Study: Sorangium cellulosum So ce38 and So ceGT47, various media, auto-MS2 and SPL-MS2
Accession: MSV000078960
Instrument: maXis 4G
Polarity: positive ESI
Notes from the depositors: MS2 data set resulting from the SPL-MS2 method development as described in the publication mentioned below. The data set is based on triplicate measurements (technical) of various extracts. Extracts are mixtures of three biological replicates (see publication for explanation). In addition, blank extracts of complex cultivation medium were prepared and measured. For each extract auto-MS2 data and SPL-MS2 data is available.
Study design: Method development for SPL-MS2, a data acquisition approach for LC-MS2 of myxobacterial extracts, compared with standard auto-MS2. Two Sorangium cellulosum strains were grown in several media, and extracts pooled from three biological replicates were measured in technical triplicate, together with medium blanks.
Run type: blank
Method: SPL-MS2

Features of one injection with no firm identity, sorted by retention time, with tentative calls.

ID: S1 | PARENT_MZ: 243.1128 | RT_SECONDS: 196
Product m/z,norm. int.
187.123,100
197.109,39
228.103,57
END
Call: C14H15N2O2+; most likely C14H14N2O2 as [M+H]+. No structure assigned. Estimated probability 0.88.
Peak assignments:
- 187.123 C12H15N2+ (C2O2 lost)

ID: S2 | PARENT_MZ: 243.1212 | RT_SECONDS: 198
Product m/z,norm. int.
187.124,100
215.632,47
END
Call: C13H15N4O+; most likely C13H14N4O as [M+H]+. No structure assigned. This scan alone may not settle the call. Estimated probability 0.74.
Peak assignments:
- 187.124 C12H15N2+ (CN2O lost)

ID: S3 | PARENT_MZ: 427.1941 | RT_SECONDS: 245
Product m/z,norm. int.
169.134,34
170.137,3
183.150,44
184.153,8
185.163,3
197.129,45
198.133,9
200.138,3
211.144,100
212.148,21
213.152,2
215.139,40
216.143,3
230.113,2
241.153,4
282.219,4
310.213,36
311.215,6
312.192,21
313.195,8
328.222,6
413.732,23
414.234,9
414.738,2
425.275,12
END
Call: Small ions: 169.134 C9H17N2O+. Tentative formulas, best first: C19H29N6NaO2P+ (83% of fragment height).
